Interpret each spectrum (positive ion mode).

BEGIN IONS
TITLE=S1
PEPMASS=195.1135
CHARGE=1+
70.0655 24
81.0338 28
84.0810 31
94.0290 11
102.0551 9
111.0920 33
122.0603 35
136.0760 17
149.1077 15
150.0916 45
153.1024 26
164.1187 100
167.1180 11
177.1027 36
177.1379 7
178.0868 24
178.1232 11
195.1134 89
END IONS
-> Best ion formula, uncertain: C10H15N2O2+. RT = 2.0 min.
Annotated peaks: 70.0655 = C4H8N+; 81.0338 = C5H5O+; 84.0810 = C5H10N+; 94.0290 = C5H4NO+; 102.0551 = C4H8NO2+ (loss of C6H7N); 111.0920 = C6H11N2+ (loss of C4H4O2); 122.0603 = C7H8NO+ (loss of C3H7NO); 136.0760 = C8H10NO+ (loss of C2H5NO); 149.1077 = C9H13N2+ (loss of CH2O2); 150.0916 = C9H12NO+ (loss of CH3NO); 153.1024 = C8H13N2O+ (loss of C2H2O); 167.1180 = C9H15N2O+ (loss of CO); 177.1027 = C10H13N2O+ (loss of H2O); 178.0868 = C10H12NO2+ (loss of NH3); 195.1134 = C10H15N2O2+ precursor

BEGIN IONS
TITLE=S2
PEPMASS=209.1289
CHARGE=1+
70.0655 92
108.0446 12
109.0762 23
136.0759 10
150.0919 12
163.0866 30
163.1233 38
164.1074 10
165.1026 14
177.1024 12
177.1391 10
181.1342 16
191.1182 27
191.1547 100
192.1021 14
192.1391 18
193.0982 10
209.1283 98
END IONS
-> The ion is C11H17N2O2+. RT = 2.0 min.
Annotated peaks: 70.0655 = C4H8N+; 108.0446 = C6H6NO+; 109.0762 = C6H9N2+; 136.0759 = C8H10NO+ (loss of C3H7NO); 150.0919 = C9H12NO+ (loss of C2H5NO); 163.0866 = C9H11N2O+ (loss of C2H6O); 163.1233 = C10H15N2+ (loss of CH2O2); 164.1074 = C10H14NO+ (loss of CH3NO); 165.1026 = C9H13N2O+ (loss of C2H4O); 177.1024 = C10H13N2O+ (loss of CH4O); 181.1342 = C10H17N2O+ (loss of CO); 191.1182 = C11H15N2O+ (loss of H2O); 192.1021 = C11H14NO2+ (loss of NH3); 193.0982 = C10H13N2O2+ (loss of CH4); 209.1283 = C11H17N2O2+ precursor

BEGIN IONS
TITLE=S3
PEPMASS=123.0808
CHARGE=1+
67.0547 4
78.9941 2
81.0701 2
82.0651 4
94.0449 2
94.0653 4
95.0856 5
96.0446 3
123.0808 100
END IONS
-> Best ion formula, uncertain: C8H11O+. This scan alone may not settle the call. RT = 2.0 min

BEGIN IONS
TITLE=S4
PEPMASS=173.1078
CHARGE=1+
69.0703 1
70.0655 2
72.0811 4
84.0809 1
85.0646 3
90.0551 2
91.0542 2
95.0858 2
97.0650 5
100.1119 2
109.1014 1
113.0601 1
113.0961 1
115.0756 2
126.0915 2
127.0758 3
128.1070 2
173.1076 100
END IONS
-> Best ion formula, uncertain: C11H13N2+. This scan alone may not settle the call. RT = 2.0 min

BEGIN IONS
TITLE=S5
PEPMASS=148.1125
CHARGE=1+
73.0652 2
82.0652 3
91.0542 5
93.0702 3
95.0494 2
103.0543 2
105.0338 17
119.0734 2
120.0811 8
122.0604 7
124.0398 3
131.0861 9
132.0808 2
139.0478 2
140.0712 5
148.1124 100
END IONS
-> The ion is C10H14N+. RT = 1.9 min

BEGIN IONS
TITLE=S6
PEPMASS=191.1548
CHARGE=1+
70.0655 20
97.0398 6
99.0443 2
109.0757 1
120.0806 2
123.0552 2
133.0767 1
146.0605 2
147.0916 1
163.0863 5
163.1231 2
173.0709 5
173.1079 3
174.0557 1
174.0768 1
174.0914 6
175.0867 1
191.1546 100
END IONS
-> Best ion formula, uncertain: C12H19N2+. This scan alone may not settle the call. RT = 2.0 min

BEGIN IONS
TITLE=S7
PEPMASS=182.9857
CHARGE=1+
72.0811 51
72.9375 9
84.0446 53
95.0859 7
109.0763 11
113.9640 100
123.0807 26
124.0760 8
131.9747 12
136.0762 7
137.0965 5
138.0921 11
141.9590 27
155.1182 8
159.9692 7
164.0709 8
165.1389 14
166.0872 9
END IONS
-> Probably not a sample metabolite as such: iron adduct ion, FeC5H7N2O2+. RT = 2.0 min

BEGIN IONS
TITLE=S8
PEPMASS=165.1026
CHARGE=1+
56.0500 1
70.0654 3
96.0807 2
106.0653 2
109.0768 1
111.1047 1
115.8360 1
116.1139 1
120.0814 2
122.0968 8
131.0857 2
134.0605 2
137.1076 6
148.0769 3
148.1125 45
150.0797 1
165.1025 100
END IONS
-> Best ion formula, uncertain: C9H13N2O+. RT = 2.0 min

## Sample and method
Organism: Homo sapiens
Mass spectrometer: Q Exactive
Treatment: peroxymonosulfate bleaching
Material: tooth crown (enamel and dentin)
Method: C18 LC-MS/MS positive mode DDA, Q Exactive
Data set: phase 3 300 human teeth samples
Repository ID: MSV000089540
